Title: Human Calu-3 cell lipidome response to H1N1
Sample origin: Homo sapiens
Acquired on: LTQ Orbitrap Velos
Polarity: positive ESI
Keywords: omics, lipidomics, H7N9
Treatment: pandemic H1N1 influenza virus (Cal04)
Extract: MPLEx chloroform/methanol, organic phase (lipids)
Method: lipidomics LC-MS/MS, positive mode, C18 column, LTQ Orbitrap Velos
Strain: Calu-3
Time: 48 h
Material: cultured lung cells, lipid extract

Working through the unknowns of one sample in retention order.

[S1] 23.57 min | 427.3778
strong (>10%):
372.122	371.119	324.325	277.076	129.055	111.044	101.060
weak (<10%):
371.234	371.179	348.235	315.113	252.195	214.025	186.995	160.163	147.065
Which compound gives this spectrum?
Fragments with one fitting formula: 129.055 C6H9O3+, 101.060 C5H9O2+.

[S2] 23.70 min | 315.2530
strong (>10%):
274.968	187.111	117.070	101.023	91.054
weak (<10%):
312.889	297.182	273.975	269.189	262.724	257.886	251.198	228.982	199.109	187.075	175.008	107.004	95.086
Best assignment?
Fragments with one fitting formula: 101.023 C4H5O3+, 91.054 C7H7+.

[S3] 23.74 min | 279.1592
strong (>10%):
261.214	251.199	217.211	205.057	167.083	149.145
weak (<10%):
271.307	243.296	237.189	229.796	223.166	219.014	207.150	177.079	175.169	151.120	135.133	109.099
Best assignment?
Composition C16H23O4+; not identified further. A better scan would help confirm this.

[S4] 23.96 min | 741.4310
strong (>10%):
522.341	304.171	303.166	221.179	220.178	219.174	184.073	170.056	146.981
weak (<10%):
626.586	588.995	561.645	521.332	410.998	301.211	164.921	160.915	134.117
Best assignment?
Fragments with one fitting formula: 170.056 C6H8N3O3+, 134.117 C6H16NO2+.

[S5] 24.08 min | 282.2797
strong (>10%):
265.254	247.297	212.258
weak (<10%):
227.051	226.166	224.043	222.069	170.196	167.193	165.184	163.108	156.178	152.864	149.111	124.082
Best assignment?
Ion formula probably C18H36NO+.

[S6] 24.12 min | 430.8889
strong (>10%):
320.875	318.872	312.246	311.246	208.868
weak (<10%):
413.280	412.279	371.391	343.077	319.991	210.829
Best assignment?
Likely inorganic or metal-containing ion. A better scan would help confirm this. Confidence 0.78.

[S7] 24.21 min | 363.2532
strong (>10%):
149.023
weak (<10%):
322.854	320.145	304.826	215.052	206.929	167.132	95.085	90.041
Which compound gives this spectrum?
Ion formula probably C22H35O4+. A better scan would help confirm this. Confidence 0.88.
Assigned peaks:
149.023 C8H5O3+

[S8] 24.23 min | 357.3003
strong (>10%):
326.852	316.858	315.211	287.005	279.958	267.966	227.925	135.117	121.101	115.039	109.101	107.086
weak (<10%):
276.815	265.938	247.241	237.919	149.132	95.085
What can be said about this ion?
Likely formula C21H40O4 ([M+H]+, ion C21H41O4+). Some main peaks are unassigned, so the spectrum may be mixed.

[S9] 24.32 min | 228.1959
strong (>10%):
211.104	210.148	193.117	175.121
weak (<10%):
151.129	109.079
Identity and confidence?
Ion formula probably C13H26NO2+. Some main peaks are unassigned, so the spectrum may be mixed.

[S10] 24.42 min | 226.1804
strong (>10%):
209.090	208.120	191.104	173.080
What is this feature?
Ion formula probably C13H24NO2+. A better scan would help confirm this. Some main peaks are unassigned, so the spectrum may be mixed.

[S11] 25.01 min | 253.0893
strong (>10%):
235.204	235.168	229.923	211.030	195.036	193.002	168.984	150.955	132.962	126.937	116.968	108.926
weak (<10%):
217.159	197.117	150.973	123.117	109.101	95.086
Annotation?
Fragments with one fitting formula: 123.117 C9H15+, 109.101 C8H13+, 95.086 C7H11+.

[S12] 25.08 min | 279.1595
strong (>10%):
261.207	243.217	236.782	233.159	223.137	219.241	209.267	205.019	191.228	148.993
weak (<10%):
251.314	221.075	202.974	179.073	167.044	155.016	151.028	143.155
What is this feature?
Composition C16H23O4+; not identified further. A better scan would help confirm this. Some main peaks are unassigned, so the spectrum may be mixed.

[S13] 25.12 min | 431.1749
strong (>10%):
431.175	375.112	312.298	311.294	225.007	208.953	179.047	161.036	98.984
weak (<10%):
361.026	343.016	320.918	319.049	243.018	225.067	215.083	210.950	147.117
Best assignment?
Ion formula probably C20H33O6P2+.

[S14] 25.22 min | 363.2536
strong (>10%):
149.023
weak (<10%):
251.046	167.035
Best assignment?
[M+H]+ of C22H34O4; a weak lead is Diheptyl phthalate, CCCCCCCOC(=O)c1ccccc1C(=O)OCCCCCCC or something close to it. Likely class: Benzene and substituted derivatives. Confidence 0.64.
Candidates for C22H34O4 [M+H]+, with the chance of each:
Diisoheptyl phthalate, CC(C)CCCCOC(=O)c1ccccc1C(=O)OCCCCC(C)C (0.08)
Diheptyl phthalate, CCCCCCCOC(=O)c1ccccc1C(=O)OCCCCCCC (0.05)
none of these (0.87)
Assigned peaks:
149.023 C8H5O3+

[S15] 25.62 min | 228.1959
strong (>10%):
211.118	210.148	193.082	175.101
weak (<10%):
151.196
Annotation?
Composition C13H26NO2+; not identified further. Some main peaks are unassigned, so the spectrum may be mixed.

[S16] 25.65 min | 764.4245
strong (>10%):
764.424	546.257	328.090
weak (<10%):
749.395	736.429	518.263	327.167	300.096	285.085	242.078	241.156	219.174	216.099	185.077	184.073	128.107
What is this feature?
Ion formula probably C44H59N3NaO7+. Confidence 0.50.
Assigned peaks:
128.107 C7H14NO+
184.073 C10H11NNaO+
219.174 C15H23O+
285.085 C13H14N2NaO4+
327.167 C17H24N2NaO3+
328.090 C14H15N3NaO5+
736.429 C43H59N3NaO6+ (loss of CO)
764.424 C44H59N3NaO7+ precursor

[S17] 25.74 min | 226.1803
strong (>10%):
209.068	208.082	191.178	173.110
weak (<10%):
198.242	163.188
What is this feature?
Ion formula probably C13H24NO2+. Some main peaks are unassigned, so the spectrum may be mixed.

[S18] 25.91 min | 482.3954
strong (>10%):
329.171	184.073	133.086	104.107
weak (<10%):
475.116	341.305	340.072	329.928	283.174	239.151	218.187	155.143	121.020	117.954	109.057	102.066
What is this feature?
Fragments with one fitting formula: 155.143 C10H19O+, 104.107 C5H14NO+.

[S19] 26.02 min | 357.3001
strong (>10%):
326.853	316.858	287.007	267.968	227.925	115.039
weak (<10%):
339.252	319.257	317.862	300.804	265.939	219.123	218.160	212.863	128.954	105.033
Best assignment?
Ion formula probably C21H41O4+. Some main peaks are unassigned, so the spectrum may be mixed.

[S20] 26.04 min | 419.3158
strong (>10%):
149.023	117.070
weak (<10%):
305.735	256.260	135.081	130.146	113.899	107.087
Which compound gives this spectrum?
Likely formula C26H42O4 ([M+H]+, ion C26H43O4+). Likely class: Benzene and substituted derivatives. Confidence 0.70.
Candidates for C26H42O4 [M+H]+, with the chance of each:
Diisononyl phthalate, CC(C)CCCCCCOC(=O)c1ccccc1C(=O)OCCCCCCC(C)C (0.18)
Octyl decyl phthalate, CCCCCCCCCCOC(=O)c1ccccc1C(=O)OCCCCCCCC (0.06)
Dinonyl phthalate, CCCCCCCCCOC(=O)c1ccccc1C(=O)OCCCCCCCCC (0.03)
Di(2-nonyl) phthalate, CCCCCCCC(C)OC(=O)c1ccccc1C(=O)OC(C)CCCCCCC (0.03)
none of these (0.70)
Assigned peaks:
117.070 C9H9+
135.081 C9H11O+
149.023 C8H5O3+

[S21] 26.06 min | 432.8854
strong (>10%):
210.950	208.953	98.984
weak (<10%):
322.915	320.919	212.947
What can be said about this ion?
Likely inorganic or metal-containing ion. Confidence 0.80.

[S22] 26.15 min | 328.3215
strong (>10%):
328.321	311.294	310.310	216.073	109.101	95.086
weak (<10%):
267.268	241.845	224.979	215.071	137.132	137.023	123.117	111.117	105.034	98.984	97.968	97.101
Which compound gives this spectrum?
[M+H]+ of C20H41NO2; a weak lead is NAE 18:0, CCCCCCCCCCCCCCCCCC(=O)NCCO or something close to it. Likely class: Organonitrogen compounds. Confidence 0.69.
Candidates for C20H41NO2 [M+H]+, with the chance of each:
NAE 18:0, CCCCCCCCCCCCCCCCCC(=O)NCCO (0.69)
none of these (0.31)
Assigned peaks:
95.086 C7H11+
109.101 C8H13+
123.117 C9H15+
267.268 C18H35O+ (loss of C2H7NO)
310.310 C20H40NO+ (loss of H2O)
311.294 C20H39O2+ (loss of NH3)
328.321 C20H42NO2+ precursor

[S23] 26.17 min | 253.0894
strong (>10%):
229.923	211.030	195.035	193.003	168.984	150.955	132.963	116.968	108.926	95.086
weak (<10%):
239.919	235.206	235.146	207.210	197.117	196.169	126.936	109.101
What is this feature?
Fragments with one fitting formula: 109.101 C8H13+, 95.086 C7H11+.

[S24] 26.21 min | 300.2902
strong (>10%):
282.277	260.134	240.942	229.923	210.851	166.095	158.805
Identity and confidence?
Composition C18H38NO2+; not identified further.

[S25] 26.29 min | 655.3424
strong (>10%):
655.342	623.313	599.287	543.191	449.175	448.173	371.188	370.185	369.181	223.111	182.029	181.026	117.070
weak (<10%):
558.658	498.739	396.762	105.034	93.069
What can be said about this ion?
Fragments with one fitting formula: 117.070 C9H9+, 93.069 C7H9+.
